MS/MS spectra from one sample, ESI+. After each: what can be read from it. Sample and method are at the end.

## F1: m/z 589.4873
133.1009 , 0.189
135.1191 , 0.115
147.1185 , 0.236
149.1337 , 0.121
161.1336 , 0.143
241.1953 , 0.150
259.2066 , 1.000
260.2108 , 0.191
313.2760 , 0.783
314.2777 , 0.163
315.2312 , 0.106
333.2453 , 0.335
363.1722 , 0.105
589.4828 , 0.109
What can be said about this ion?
Peaks explained: 313.2760 C19H37O3+, 259.2066 C18H27O+. Likely formula C37H64O5 ([M+H]+, ion C37H65O5+). Elutes at 10.5 min.

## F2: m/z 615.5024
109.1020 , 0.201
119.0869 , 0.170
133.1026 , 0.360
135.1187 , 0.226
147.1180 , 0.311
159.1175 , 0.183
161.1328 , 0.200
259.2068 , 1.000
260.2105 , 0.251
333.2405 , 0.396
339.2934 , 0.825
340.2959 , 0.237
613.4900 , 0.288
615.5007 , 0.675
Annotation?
Fragments: 333.2405 C21H33O3+, 259.2068 C18H27O+. Likely formula C39H66O5 ([M+H]+, ion C39H67O5+). Likely class: Glycerolipids. Elutes at 10.5 min.

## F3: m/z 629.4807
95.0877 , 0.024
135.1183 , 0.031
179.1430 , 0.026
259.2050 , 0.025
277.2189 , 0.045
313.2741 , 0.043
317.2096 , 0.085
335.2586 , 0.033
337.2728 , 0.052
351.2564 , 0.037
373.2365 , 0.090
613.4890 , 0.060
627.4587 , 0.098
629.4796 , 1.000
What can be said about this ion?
Fragments with one fitting formula: 135.1183 C10H15+. Elutes at 10.5 min.

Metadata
Source given for the study: food metagenome
Acquired on: maXis
Preparation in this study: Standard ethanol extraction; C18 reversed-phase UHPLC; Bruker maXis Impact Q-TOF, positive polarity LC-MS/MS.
Material: cauliflower
Method: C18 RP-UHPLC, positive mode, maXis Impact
Extract: ethanol
Treatment: raw
Title: GFOP - Food - Plate12 fruit vegetable
Repository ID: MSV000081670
